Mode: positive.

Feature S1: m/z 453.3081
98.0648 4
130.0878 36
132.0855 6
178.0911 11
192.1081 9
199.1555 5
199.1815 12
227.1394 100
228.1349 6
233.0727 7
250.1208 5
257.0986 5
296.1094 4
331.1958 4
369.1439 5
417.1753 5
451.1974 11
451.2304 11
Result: Tentative composition C23H41N4O5+. This scan alone may not settle the call. Observed at 3.3 min.
Fragment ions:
130.0878 = C6H12NO2+
199.1555 = C9H19N4O+
199.1815 = C11H23N2O+
227.1394 = C11H19N2O3+
228.1349 = C10H18N3O3+
233.0727 = C15H9N2O+
250.1208 = C12H16N3O3+

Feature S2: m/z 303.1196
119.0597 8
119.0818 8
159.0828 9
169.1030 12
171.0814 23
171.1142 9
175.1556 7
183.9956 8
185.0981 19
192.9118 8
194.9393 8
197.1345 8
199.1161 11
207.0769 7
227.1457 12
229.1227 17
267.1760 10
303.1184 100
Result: Small ions: 169.1030 C13H13+, 119.0818 C4H11N2O2+. Observed at 4.2 min.

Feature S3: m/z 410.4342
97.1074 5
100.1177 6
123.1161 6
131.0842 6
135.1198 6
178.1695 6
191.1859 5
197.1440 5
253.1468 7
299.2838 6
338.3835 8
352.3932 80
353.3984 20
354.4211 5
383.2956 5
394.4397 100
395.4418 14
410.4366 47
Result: The ion is C27H56NO+. This scan alone may not settle the call. Observed at 9.9 min.

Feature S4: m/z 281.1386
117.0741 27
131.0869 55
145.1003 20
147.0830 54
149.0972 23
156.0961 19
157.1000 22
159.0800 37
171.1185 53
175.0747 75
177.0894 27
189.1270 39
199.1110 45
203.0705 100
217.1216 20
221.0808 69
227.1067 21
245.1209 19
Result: Tentative composition C15H21O5+. Another ion of the same compound would help confirm this. Observed at 3.2 min.

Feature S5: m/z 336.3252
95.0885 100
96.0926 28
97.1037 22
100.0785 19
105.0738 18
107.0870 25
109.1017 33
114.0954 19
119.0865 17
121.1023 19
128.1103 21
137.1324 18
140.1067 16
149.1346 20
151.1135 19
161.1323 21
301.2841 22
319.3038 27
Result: The ion is C22H42NO+. Some main peaks are unassigned, so the spectrum may be mixed. Observed at 6.9 min.

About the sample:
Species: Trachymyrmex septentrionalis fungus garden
Instrument: maXis
Sample metadata: treatment: Trichoderma sp. JKS1884; extract: dichloromethane:methanol 2:1; time: day 2; material: fungus garden
Project: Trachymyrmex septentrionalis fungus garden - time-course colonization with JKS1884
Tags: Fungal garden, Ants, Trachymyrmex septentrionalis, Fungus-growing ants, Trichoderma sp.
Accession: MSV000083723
